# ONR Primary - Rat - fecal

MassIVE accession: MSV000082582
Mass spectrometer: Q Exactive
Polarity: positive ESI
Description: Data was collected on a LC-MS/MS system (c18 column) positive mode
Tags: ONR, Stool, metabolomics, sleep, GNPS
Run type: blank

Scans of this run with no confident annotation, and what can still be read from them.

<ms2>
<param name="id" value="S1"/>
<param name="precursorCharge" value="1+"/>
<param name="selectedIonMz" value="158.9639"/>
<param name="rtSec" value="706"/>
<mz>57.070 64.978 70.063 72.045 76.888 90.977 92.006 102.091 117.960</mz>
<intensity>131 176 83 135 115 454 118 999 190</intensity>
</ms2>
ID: Likely inorganic or metal-containing ion. A better scan would help confirm this. (p = 0.78)

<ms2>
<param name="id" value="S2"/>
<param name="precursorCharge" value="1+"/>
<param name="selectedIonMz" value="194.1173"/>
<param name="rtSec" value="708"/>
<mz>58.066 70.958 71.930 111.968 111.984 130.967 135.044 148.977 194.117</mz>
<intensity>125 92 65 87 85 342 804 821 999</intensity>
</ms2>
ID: Best ion formula, uncertain: C11H16NO2+.

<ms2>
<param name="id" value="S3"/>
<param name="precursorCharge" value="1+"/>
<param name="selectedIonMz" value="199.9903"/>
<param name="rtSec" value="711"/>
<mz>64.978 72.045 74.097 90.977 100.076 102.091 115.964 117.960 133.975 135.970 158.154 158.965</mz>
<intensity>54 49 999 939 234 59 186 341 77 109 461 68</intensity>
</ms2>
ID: Likely inorganic or metal-containing ion. (p = 0.80)

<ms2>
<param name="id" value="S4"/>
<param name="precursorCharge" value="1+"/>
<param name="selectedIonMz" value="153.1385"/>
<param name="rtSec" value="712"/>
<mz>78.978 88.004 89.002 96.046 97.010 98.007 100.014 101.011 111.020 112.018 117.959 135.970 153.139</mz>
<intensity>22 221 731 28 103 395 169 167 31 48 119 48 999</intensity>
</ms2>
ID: Best ion formula, uncertain: C9H17N2+. This ion alone may not settle the call. Some main peaks are unassigned, so the spectrum may be mixed.

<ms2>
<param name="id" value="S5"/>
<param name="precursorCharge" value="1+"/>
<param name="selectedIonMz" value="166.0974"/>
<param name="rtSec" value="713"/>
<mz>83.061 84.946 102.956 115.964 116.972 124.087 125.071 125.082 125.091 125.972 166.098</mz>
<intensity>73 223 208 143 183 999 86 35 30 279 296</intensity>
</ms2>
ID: Ion C8H12N3O+, likely [M+H]+ of C8H11N3O; structure open.

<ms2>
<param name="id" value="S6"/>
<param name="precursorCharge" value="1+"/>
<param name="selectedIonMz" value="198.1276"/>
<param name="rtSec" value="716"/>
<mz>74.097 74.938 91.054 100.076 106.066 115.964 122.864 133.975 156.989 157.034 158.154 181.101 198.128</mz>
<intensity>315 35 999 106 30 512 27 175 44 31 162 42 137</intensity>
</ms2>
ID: Ion formula C14H16N+; adduct and structure open.

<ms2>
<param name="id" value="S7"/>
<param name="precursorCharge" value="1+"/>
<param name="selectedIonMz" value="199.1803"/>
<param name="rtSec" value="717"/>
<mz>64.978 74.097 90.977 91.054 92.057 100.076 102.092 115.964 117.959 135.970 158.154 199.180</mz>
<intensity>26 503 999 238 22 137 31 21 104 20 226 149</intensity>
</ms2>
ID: Best ion formula, uncertain: C11H23N2O+. Likely class: Organic carbonic acids and derivatives. (p = 0.61).
Structure candidates for C11H22N2O [M+H]+, most likely first: 3-cyclohexyl-1,1-diethylurea, CCN(CC)C(=O)NC1CCCCC1 0.30 | not listed 0.70
Peak assignments: 74.097 C4H12N+ | 91.054 C7H7+ | 100.076 C5H10NO+ (loss of C6H13N) | 158.154 C9H20NO+ (loss of C2H3N) | 199.180 precursor

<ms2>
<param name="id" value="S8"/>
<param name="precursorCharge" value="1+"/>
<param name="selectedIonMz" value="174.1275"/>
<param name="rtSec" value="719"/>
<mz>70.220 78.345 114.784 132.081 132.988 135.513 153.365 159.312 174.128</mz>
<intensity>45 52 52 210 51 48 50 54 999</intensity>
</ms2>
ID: Ion formula C12H16N+; adduct and structure open. A better scan would help confirm this.

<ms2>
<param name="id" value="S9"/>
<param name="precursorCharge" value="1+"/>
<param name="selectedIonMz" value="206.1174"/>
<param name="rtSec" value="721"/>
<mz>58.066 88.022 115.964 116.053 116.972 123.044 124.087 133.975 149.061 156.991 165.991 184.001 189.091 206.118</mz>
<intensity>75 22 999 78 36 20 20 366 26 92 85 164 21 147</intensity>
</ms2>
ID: Best ion formula, uncertain: C12H16NO2+. The call may need more than this one scan. Some main peaks are unassigned, so the spectrum may be mixed.

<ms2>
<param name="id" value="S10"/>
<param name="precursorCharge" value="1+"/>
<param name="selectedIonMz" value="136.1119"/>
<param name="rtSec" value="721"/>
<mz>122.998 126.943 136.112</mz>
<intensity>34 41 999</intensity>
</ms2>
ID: Best ion formula, uncertain: C9H14N+. A better scan would help confirm this.

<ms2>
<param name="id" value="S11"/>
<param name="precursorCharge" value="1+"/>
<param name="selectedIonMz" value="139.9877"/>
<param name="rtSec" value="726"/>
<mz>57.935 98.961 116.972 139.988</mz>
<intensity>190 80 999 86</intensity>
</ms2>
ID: Likely inorganic or metal-containing ion. (p = 0.80)

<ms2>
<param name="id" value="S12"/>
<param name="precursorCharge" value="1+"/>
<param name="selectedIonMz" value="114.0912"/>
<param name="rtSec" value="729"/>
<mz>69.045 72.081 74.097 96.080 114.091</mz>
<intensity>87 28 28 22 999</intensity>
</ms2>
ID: Ion C6H12NO+, likely [M+H]+ of C6H11NO; structure open.

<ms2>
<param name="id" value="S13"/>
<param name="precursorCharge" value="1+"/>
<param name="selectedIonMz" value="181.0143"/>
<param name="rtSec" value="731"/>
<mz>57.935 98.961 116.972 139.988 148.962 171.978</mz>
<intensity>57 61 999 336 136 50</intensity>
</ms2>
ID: Likely inorganic or metal-containing ion. (p = 0.80)

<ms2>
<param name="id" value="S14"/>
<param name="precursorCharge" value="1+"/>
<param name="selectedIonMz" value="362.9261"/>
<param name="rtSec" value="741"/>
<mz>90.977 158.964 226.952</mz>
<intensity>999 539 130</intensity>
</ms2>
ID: Probably not a sample metabolite as such: salt cluster ion, C5H5O10Na6+. (p = 0.94)

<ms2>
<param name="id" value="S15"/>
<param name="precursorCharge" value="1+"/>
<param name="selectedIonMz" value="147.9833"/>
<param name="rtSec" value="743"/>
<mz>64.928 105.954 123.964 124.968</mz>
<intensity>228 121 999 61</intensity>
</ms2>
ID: Likely inorganic or metal-containing ion. (p = 0.80)

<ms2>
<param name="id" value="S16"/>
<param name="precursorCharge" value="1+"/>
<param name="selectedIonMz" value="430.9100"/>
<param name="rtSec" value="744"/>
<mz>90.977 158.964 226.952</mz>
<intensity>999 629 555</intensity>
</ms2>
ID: Likely inorganic or metal-containing ion. (p = 0.80)
